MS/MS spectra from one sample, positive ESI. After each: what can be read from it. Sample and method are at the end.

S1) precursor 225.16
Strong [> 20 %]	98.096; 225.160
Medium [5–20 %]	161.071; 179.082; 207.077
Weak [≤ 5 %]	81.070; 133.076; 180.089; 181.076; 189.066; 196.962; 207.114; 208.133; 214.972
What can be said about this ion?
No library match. No formula scored well. Fragments with one fitting formula: 98.096 C6H12N+. RT 3.0 min.

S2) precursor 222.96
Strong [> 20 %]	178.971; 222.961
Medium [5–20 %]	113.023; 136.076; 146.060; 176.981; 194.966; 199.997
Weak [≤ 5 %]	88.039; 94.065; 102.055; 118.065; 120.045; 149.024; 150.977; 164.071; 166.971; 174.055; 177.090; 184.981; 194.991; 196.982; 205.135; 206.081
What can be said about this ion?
Likely inorganic or metal-containing ion. This scan alone may not settle the call. Confidence 0.78. RT 3.0 min.

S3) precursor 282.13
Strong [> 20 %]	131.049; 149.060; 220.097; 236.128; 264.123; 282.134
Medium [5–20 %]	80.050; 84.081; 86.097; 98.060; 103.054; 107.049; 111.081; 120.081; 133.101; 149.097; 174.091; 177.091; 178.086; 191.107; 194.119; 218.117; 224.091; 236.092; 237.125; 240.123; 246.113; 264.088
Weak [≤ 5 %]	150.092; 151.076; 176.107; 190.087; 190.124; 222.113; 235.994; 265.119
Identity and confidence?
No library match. No formula scored well. Fragments with one fitting formula: 120.081 C8H10N+, 111.081 C7H11O+, 103.054 C8H7+, 98.060 C5H8NO+, 86.097 C5H12N+, 84.081 C5H10N+, 80.050 C5H6N+. Often a marker: 120.081 (phenylalanine immonium), 86.097 (leucine or isoleucine immonium), 84.081 (lysine or pipecolate immonium); isomers are possible. RT 3.0 min.

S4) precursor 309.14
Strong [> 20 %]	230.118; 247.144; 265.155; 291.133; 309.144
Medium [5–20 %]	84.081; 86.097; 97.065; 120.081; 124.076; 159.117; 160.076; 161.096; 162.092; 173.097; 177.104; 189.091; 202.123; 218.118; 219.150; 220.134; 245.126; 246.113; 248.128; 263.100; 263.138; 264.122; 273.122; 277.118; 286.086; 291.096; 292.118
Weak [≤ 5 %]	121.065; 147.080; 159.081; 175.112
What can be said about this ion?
Likely calcium adduct ion: CaC10H27N3O3S+. Confidence 0.53. RT 3.1 min.

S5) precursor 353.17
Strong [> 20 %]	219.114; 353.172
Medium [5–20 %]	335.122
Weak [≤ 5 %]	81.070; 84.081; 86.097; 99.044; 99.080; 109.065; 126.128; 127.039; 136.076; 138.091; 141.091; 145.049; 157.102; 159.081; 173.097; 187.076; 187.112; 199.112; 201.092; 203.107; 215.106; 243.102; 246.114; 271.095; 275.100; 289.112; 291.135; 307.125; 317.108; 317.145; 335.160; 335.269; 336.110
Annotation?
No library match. No formula scored well. Fragments with one fitting formula: 157.102 C12H13+, 141.091 C8H13O2+, 136.076 C8H10NO+, 127.039 C6H7O3+, 126.128 C8H16N+, 109.065 C7H9O+, 99.080 C6H11O+, 99.044 C5H7O2+, 86.097 C5H12N+, 84.081 C5H10N+, 81.070 C6H9+. RT 3.1 min.

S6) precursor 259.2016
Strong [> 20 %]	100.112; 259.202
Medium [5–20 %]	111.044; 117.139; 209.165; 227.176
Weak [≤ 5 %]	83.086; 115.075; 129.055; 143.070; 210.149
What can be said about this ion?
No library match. No formula scored well. Fragments with one fitting formula: 117.139 C6H17N2+, 100.112 C6H14N+. RT 3.1 min.

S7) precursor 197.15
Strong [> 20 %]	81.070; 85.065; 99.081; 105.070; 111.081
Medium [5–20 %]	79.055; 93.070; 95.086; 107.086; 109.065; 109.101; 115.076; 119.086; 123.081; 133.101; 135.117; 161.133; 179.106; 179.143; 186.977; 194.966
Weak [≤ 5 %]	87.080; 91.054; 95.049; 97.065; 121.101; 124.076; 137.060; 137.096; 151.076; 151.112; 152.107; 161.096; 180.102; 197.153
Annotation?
The ion at 99.081 would be the monomer if this is a proton-bound dimer. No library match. No formula scored well. RT 3.1 min.

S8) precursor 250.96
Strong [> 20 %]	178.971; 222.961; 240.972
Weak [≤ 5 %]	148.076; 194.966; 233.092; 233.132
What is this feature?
Likely inorganic or metal-containing ion. Confidence 0.80. RT 3.1 min.

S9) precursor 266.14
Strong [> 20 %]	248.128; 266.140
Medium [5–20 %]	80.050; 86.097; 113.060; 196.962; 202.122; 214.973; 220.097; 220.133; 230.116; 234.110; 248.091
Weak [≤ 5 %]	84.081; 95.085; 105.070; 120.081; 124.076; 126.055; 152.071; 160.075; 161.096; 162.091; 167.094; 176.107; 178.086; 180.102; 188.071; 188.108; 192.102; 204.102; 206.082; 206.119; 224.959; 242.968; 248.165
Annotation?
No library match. No formula scored well. Fragments with one fitting formula: 152.071 C8H10NO2+, 124.076 C7H10NO+, 120.081 C8H10N+, 113.060 C6H9O2+, 105.070 C8H9+, 95.085 C7H11+, 86.097 C5H12N+, 84.081 C5H10N+, 80.050 C5H6N+. Often a marker: 86.097 (leucine or isoleucine immonium); isomers are possible. RT 3.1 min.

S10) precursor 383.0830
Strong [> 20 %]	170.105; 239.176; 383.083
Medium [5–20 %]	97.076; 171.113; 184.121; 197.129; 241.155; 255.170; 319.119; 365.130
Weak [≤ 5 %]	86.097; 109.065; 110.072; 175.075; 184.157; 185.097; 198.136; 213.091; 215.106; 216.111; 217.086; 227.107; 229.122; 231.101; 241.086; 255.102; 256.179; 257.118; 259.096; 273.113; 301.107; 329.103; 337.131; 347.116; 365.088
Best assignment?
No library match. No formula scored well. Fragments with one fitting formula: 171.113 C8H15N2O2+, 97.076 C5H9N2+. RT 3.1 min.

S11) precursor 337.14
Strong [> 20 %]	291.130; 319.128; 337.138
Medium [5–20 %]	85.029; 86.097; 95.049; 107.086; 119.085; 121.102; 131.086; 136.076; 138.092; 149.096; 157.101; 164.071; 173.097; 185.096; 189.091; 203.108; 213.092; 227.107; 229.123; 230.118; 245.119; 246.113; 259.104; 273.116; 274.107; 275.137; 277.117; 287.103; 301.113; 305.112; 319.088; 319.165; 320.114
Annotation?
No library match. No formula scored well. Fragments with one fitting formula: 157.101 C12H13+, 149.096 C10H13O+, 138.092 C8H12NO+, 136.076 C8H10NO+, 131.086 C10H11+, 121.102 C9H13+, 119.085 C9H11+, 107.086 C8H11+, 95.049 C6H7O+, 86.097 C5H12N+, 85.029 C4H5O2+. Often a marker: 86.097 (leucine or isoleucine immonium); isomers are possible. RT 3.1 min.

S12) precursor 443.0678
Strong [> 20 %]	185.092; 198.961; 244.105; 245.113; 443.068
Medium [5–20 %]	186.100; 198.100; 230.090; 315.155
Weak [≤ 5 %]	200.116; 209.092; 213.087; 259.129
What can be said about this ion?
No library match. No formula scored well. RT 3.2 min.

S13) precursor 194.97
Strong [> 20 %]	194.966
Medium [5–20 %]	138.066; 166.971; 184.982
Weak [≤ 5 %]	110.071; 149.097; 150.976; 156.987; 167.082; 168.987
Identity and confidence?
Likely inorganic or metal-containing ion. Confidence 0.80. RT 3.2 min.

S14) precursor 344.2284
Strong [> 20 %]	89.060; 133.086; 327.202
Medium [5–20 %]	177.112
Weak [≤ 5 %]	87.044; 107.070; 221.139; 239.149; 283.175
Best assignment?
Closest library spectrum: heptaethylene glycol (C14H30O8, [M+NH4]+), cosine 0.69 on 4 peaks; too weak to name it. No formula scored well. Fragments with one fitting formula: 133.086 C6H13O3+, 89.060 C4H9O2+. Often a marker: 133.086 (polyethylene glycol unit), 89.060 (polyethylene glycol unit); isomers are possible. RT 3.2 min.

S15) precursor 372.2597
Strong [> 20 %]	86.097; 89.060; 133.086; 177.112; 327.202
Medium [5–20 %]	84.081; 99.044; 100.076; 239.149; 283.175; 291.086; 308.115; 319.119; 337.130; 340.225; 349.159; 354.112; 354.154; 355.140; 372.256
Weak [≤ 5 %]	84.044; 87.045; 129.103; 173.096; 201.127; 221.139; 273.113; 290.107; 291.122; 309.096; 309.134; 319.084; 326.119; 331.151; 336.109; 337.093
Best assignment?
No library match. No formula scored well. Fragments with one fitting formula: 133.086 C6H13O3+, 100.076 C5H10NO+, 99.044 C5H7O2+, 89.060 C4H9O2+, 86.097 C5H12N+, 84.081 C5H10N+. Often a marker: 133.086 (polyethylene glycol unit), 89.060 (polyethylene glycol unit), 86.097 (leucine or isoleucine immonium); isomers are possible. RT 3.2 min.

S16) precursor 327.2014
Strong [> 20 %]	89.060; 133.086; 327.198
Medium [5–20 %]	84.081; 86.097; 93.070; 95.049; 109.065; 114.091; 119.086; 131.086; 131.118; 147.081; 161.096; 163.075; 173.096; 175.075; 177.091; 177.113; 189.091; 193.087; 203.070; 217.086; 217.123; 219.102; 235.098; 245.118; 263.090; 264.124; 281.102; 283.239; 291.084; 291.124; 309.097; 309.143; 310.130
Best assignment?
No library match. No formula scored well. Fragments with one fitting formula: 133.086 C6H13O3+, 131.118 C6H15N2O+, 119.086 C9H11+, 114.091 C6H12NO+, 109.065 C7H9O+, 95.049 C6H7O+, 93.070 C7H9+, 89.060 C4H9O2+, 86.097 C5H12N+, 84.081 C5H10N+. Often a marker: 133.086 (polyethylene glycol unit), 89.060 (polyethylene glycol unit), 86.097 (leucine or isoleucine immonium); isomers are possible. RT 3.2 min.

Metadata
Study organism: Pseudonitzschia
Acquired on: Q-Exactive
Run details: material: coastal seawater dissolved organic matter; setting: coastal seawater site; extract: unfiltered
Project: Pseudonitzschia Metabolomes
Keywords: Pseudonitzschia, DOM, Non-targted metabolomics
